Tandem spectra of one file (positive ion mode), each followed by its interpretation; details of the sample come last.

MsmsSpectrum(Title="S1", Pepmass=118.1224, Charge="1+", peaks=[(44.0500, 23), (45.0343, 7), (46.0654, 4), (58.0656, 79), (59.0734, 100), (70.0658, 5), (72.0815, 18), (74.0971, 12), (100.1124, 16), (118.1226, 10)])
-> Likely N,N-Diethylethanolamine, CCN(CC)CCO (C6H15NO, [M+H]+). Confidence 0.80. RT 30.2 min.
Ranked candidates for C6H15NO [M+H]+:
N,N-Diethylethanolamine, CCN(CC)CCO: 0.80
not listed: 0.20
Assigned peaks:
44.0500 = C2H6N+ loss of C4H10O
45.0343 = C2H5O+ loss of C4H11N
58.0656 = C3H8N+ loss of C3H8O
70.0658 = C4H8N+ loss of C2H8O
72.0815 = C4H10N+ loss of C2H6O
74.0971 = C4H12N+ loss of C2H4O
100.1124 = C6H14N+ loss of H2O
118.1226 = C6H16NO+ precursor

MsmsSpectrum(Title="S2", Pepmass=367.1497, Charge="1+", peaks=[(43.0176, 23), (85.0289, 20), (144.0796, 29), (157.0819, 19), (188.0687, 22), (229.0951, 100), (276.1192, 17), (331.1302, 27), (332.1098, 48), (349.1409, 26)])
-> [M+H]+ of C17H22N2O7; a weak lead is Tryptophan 2-C-mannoside, NC(Cc1c(C2OC(CO)C(O)C(O)C2O)[nH]c2ccccc12)C(=O)O or something close to it. Class: Indoles and derivatives. Confidence 0.58. RT 30.4 min.
Ranked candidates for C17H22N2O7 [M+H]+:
Tryptophan 2-C-mannoside, NC(Cc1c(C2OC(CO)C(O)C(O)C2O)[nH]c2ccccc12)C(=O)O: 0.43
Cc1cc(C)c2c(CC(=O)NC3C(O)OC(CO)C(O)C3O)noc2c1: 0.03
not listed: 0.54
Assigned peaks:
43.0176 = C2H3O+
85.0289 = C4H5O2+
144.0796 = C10H10N+
229.0951 = C10H15NO5+•
331.1302 = C17H19N2O5+ loss of 2 H2O
349.1409 = C17H21N2O6+ loss of H2O

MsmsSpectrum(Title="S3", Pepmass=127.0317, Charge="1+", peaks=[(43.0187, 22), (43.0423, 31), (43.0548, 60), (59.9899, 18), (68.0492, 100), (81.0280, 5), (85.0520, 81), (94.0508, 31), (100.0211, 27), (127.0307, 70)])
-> Precursor loses HCN to 100.0211. Low-mass fragments fit 68.0492 C4H6N+. No confident formula. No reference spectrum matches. RT 30.4 min.

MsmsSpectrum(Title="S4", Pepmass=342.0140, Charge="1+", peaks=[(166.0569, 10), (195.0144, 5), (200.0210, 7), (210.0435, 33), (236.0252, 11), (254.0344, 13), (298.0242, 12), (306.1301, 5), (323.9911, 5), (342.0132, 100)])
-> Precursor loses CO2 to 298.0242. No confident formula. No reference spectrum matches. RT 30.4 min.

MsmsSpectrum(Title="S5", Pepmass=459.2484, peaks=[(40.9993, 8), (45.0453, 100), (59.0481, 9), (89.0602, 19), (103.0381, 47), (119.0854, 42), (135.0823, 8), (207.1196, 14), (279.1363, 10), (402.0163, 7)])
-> Low-mass fragments fit 119.0854 C9H11+, 103.0381 C4H7O3+, 89.0602 C4H9O2+, 59.0481 C3H7O+. No confident formula. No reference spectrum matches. RT 30.4 min.

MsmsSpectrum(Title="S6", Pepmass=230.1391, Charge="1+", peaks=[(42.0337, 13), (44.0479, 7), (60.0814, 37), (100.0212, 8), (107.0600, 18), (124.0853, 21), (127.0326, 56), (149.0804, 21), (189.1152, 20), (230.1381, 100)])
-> Best ion formula, uncertain: C12H16N5+. RT 30.5 min.

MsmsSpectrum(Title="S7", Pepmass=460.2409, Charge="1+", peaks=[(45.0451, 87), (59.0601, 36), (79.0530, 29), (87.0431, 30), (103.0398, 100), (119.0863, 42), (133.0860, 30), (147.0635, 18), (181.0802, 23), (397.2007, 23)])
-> Low-mass fragments fit 119.0863 C9H11+, 87.0431 C4H7O2+, 59.0601 C2H7N2+. No confident formula. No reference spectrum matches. RT 30.5 min.

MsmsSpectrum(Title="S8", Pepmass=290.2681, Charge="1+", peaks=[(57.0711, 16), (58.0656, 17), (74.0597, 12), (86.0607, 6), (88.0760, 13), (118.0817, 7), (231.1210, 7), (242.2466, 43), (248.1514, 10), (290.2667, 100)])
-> [M+H]+ of C16H35NO3; a weak lead is N,N-bis(2-hydroxyethyl)dodecan-1-amine oxide, CCCCCCCCCCCC[N+]([O-])(CCO)CCO or something close to it. Class: Organonitrogen compounds. Confidence 0.66. RT 30.6 min.
Ranked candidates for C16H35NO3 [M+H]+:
N,N-bis(2-hydroxyethyl)dodecan-1-amine oxide, CCCCCCCCCCCC[N+]([O-])(CCO)CCO: 0.66
not listed: 0.34
Assigned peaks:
57.0711 = C4H9+
58.0656 = C3H8N+
74.0597 = C3H8NO+
86.0607 = C4H8NO+
88.0760 = C4H10NO+
242.2466 = C15H32NO+ loss of CH4O2
290.2667 = C16H36NO3+ precursor

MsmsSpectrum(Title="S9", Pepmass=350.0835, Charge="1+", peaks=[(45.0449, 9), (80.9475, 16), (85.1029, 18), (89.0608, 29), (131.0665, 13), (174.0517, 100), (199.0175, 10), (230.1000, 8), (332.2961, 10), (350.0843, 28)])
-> Likely formula C14H17NO8 ([M+Na]+, ion C14H17NNaO8+). Confidence 0.86. RT 30.6 min.
Ranked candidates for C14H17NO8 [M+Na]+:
Acetaminophen glucuronide, CC(=O)Nc1ccc(OC2OC(C(=O)O)C(O)C(O)C2O)cc1: 0.39
not listed: 0.61
Assigned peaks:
89.0608 = C4H9O2+
174.0517 = C8H9NNaO2+
350.0843 = C14H17NNaO8+ precursor

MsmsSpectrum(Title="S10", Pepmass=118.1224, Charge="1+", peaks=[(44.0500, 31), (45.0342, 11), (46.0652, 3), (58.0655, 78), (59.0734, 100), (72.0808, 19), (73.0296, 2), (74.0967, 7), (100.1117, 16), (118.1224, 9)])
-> Likely N,N-Diethylethanolamine, CCN(CC)CCO (C6H15NO, [M+H]+). Confidence 0.80. RT 30.8 min.
Ranked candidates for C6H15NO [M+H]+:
N,N-Diethylethanolamine, CCN(CC)CCO: 0.80
not listed: 0.20
Assigned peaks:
44.0500 = C2H6N+ loss of C4H10O
45.0342 = C2H5O+ loss of C4H11N
58.0655 = C3H8N+ loss of C3H8O
72.0808 = C4H10N+ loss of C2H6O
74.0967 = C4H12N+ loss of C2H4O
100.1117 = C6H14N+ loss of H2O
118.1224 = C6H16NO+ precursor

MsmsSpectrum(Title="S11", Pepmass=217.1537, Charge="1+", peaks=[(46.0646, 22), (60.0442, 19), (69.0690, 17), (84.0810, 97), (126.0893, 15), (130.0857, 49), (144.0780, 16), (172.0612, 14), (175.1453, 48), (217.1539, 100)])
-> [M+H]+ of C10H20N2O3; a weak lead is N2-acetyl,N6,N6-dimethyllysine, CC(=O)NC(CCCCN(C)C)C(=O)O or something close to it. Confidence 0.52. RT 30.8 min.
Ranked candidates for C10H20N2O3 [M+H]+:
N2-acetyl,N6,N6-dimethyllysine, CC(=O)NC(CCCCN(C)C)C(=O)O: 0.38
not listed: 0.62
Assigned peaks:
46.0646 = C2H8N+
60.0442 = C2H6NO+
69.0690 = C5H9+
84.0810 = C5H10N+
130.0857 = C6H12NO2+ loss of C4H9NO
175.1453 = C8H19N2O2+ loss of C2H2O
217.1539 = C10H21N2O3+ precursor

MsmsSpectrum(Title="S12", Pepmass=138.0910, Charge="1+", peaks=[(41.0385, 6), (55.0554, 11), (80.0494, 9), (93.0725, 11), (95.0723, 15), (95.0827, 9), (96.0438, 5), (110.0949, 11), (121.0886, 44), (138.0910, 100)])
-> Likely formula C8H11NO ([M+H]+, ion C8H12NO+). Confidence 0.71. RT 30.8 min.
Ranked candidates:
2,4,6-Trimethylpyridine 1-oxide, Cc1cc(C)[n+]([O-])c(C)c1 as [M+H]+: 0.25
1-hydroxy-2,4,5-trimethylpyridin-1-ium, Cc1cc(C)[n+](O)cc1C as [M]+: 0.13
1-hydroxy-2,3,6-trimethylpyridin-1-ium, Cc1ccc(C)[n+](O)c1C as [M]+: 0.09
1-hydroxy-2,3,4-trimethylpyridin-1-ium, Cc1cc[n+](O)c(C)c1C as [M]+: 0.07
2,3,5-trimethyl-1-oxidopyridin-1-ium, Cc1cc(C)c(C)[n+]([O-])c1 as [M+H]+: 0.04
not listed: 0.42
Assigned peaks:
41.0385 = C3H5+ loss of C5H7NO
55.0554 = C4H7+ loss of C4H5NO
80.0494 = C5H6N+ loss of C3H6O
96.0438 = C5H6NO+ loss of C3H6
121.0886 = C8H11N+•
138.0910 = C8H12NO+ precursor

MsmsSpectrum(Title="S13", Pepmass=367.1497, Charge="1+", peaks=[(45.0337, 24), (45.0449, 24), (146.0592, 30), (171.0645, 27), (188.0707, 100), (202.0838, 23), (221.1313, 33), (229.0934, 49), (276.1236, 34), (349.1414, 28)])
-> Likely formula C17H22N2O7 ([M+H]+, ion C17H23N2O7+). Confidence 0.73. RT 31.0 min.
Assigned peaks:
45.0337 = C2H5O+
146.0592 = C9H8NO+
171.0645 = C8H11O4+
188.0707 = C11H10NO2+
229.0934 = C10H15NO5+•
276.1236 = C15H18NO4+ loss of C2H5NO3
349.1414 = C17H21N2O6+ loss of H2O

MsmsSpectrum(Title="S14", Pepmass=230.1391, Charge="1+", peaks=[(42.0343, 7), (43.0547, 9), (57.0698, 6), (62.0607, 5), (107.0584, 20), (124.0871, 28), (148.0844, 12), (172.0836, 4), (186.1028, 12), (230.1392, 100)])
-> Composition C12H16N5+; not identified further. This scan alone may not settle the call. Confidence 0.92. RT 31.0 min.
Assigned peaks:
42.0343 = C2H4N+
43.0547 = C3H7+
57.0698 = C4H9+
124.0871 = C6H10N3+
186.1028 = C11H12N3+ loss of CH4N2
230.1392 = C12H16N5+ precursor

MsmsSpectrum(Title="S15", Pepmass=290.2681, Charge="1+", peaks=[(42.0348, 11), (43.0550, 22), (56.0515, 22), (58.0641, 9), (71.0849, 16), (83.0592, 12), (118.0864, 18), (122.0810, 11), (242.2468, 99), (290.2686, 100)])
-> Likely formula C16H35NO3 ([M+H]+, ion C16H36NO3+). Confidence 0.86. RT 31.1 min.
Ranked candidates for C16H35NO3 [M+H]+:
N,N-bis(2-hydroxyethyl)dodecan-1-amine oxide, CCCCCCCCCCCC[N+]([O-])(CCO)CCO: 0.49
not listed: 0.51
Assigned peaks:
42.0348 = C2H4N+
43.0550 = C3H7+
58.0641 = C3H8N+
71.0849 = C5H11+
118.0864 = C5H12NO2+
122.0810 = C4H12NO3+
242.2468 = C15H32NO+ loss of CH4O2
290.2686 = C16H36NO3+ precursor

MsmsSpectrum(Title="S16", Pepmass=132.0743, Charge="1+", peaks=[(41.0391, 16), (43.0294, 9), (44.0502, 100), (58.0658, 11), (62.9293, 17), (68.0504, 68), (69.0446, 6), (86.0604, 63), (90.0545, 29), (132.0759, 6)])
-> Low-mass fragments fit 90.0545 C3H8NO2+. No confident formula. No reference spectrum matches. RT 31.2 min.

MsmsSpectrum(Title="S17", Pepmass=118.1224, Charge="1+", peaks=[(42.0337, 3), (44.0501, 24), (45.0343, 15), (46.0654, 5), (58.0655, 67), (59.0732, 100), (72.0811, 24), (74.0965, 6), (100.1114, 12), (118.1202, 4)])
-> Likely N,N-Diethylethanolamine, CCN(CC)CCO (C6H15NO, [M+H]+). Confidence 0.80. RT 31.3 min.
Ranked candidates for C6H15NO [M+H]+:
N,N-Diethylethanolamine, CCN(CC)CCO: 0.80
not listed: 0.20
Assigned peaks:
44.0501 = C2H6N+ loss of C4H10O
45.0343 = C2H5O+ loss of C4H11N
46.0654 = C2H8N+ loss of C4H8O
58.0655 = C3H8N+ loss of C3H8O
72.0811 = C4H10N+ loss of C2H6O
74.0965 = C4H12N+ loss of C2H4O
100.1114 = C6H14N+ loss of H2O

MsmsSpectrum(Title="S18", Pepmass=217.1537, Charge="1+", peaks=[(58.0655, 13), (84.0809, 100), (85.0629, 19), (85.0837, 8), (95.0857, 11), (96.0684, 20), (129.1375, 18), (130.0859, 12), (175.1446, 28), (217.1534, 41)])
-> [M+H]+ of C10H20N2O3; a weak lead is N2-acetyl,N6,N6-dimethyllysine, CC(=O)NC(CCCCN(C)C)C(=O)O or something close to it. Confidence 0.52. RT 31.5 min.
Ranked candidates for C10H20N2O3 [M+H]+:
N2-acetyl,N6,N6-dimethyllysine, CC(=O)NC(CCCCN(C)C)C(=O)O: 0.38
not listed: 0.62
Assigned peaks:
58.0655 = C3H8N+
84.0809 = C5H10N+
95.0857 = C7H11+
129.1375 = C7H17N2+ loss of C3H4O3
130.0859 = C6H12NO2+ loss of C4H9NO
175.1446 = C8H19N2O2+ loss of C2H2O
217.1534 = C10H21N2O3+ precursor

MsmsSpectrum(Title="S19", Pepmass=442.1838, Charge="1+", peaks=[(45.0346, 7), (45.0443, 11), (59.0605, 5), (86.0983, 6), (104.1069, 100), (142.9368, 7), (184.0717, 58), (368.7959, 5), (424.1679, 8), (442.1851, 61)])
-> Best ion formula, uncertain: C17H33NO10P+. Confidence 0.58. RT 31.6 min.
Assigned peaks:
45.0346 = C2H5O+
104.1069 = C5H14NO+
184.0717 = C9H12O4+•
442.1851 = C17H33NO10P+ precursor

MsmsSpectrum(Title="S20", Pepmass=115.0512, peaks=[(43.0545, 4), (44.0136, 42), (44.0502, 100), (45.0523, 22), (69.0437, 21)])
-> Low-mass fragments fit 69.0437 C3H5N2+, 44.0502 C2H6N+. No confident formula. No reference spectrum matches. RT 31.6 min.

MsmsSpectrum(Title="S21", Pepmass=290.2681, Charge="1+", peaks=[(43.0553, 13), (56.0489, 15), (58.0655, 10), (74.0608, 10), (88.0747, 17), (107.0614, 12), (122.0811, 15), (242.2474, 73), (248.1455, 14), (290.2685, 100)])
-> [M+H]+ of C16H35NO3; a weak lead is N,N-bis(2-hydroxyethyl)dodecan-1-amine oxide, CCCCCCCCCCCC[N+]([O-])(CCO)CCO or something close to it. Class: Organonitrogen compounds. Confidence 0.64. RT 31.7 min.
Ranked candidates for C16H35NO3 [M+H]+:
N,N-bis(2-hydroxyethyl)dodecan-1-amine oxide, CCCCCCCCCCCC[N+]([O-])(CCO)CCO: 0.64
not listed: 0.36
Assigned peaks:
43.0553 = C3H7+
56.0489 = C3H6N+
58.0655 = C3H8N+
74.0608 = C3H8NO+
88.0747 = C4H10NO+
122.0811 = C4H12NO3+
242.2474 = C15H32NO+ loss of CH4O2
290.2685 = C16H36NO3+ precursor

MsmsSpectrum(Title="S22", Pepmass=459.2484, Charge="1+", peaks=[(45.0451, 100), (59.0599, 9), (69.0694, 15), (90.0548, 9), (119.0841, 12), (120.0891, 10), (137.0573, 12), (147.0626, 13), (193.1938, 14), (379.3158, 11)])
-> Low-mass fragments fit 90.0548 C3H8NO2+, 69.0694 C5H9+, 59.0599 C2H7N2+. No confident formula. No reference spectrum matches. RT 31.7 min.

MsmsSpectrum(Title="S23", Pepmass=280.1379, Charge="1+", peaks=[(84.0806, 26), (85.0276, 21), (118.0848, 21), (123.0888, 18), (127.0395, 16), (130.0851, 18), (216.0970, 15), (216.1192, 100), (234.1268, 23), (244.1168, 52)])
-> Best ion formula, uncertain: C11H22NO7+. RT 31.8 min.

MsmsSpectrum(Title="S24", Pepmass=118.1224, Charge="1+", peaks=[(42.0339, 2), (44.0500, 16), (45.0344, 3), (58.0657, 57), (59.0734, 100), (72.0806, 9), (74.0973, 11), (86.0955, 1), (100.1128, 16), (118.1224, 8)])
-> Likely N,N-Diethylethanolamine, CCN(CC)CCO (C6H15NO, [M+H]+). Class: Organonitrogen compounds. Confidence 0.80. RT 31.9 min.
Ranked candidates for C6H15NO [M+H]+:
N,N-Diethylethanolamine, CCN(CC)CCO: 0.80
not listed: 0.20
Assigned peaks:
44.0500 = C2H6N+ loss of C4H10O
58.0657 = C3H8N+ loss of C3H8O
72.0806 = C4H10N+ loss of C2H6O
74.0973 = C4H12N+ loss of C2H4O
100.1128 = C6H14N+ loss of H2O
118.1224 = C6H16NO+ precursor

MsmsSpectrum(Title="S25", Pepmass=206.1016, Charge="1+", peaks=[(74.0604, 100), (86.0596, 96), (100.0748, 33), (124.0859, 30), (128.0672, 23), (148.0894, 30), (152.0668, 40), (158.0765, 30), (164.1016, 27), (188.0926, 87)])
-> Likely formula C8H15NO5 ([M+H]+, ion C8H16NO5+). Confidence 0.80. RT 31.9 min.
Assigned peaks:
74.0604 = C3H8NO+
86.0596 = C4H8NO+
100.0748 = C5H10NO+
188.0926 = C8H14NO4+ loss of H2O

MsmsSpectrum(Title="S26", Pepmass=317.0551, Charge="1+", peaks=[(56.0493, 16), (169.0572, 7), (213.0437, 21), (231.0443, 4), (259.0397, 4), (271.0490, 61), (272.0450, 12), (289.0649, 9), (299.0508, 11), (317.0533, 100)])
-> Precursor loses CH2O2 to 271.0490. Formula candidates: C10H13N4O6S+ (80% of fragment height). Top candidate: [M+H]+ of C10H12N4O6S. Under C10H13N4O6S+: fragments: 271.0490 C9H11N4O4S+, 259.0397 C9H11N2O5S+, 231.0443 C8H11N2O4S+, 56.0493 C3H6N+. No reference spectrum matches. RT 32.0 min.

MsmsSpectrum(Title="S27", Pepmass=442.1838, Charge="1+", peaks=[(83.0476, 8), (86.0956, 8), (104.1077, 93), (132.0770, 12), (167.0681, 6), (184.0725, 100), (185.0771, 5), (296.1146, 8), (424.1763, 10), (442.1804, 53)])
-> Low-mass fragments fit 104.1077 C5H14NO+, 86.0956 C5H12N+. No confident formula. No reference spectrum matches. RT 32.1 min.

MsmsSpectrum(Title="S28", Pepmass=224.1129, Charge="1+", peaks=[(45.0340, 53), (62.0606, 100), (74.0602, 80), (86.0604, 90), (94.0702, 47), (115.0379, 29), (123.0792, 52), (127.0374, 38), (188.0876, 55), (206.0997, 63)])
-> Best ion formula, uncertain: C8H18NO6+. Confidence 0.83. RT 32.2 min.
Assigned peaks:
45.0340 = C2H5O+
62.0606 = C2H8NO+
74.0602 = C3H8NO+
86.0604 = C4H8NO+
115.0379 = C5H7O3+

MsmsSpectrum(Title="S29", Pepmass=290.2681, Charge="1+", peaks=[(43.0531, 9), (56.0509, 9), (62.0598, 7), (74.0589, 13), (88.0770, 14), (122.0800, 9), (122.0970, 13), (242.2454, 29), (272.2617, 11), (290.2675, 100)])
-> Best ion formula, uncertain: C16H36NO3+. RT 32.2 min.

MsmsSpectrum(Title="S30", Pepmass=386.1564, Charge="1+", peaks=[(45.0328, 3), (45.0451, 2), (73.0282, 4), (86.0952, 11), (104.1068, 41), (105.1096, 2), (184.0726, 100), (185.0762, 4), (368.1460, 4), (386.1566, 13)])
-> Tentatively the lipid LPC 6:1;O2 (C14H28NO9P, [M+H]+). Confidence 0.76. RT 32.4 min.
Assigned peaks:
86.0952 = C5H12N+
104.1068 = C5H14NO+
184.0726 = C5H15NO4P+
368.1460 = C14H27NO8P+ loss of H2O
386.1566 = C14H29NO9P+ precursor

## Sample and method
Organism: Homo sapiens
Instrument: 6545 Q-TOF LC/MS
Data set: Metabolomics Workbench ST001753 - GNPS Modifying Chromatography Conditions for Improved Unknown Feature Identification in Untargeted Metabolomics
Tags: GNPS
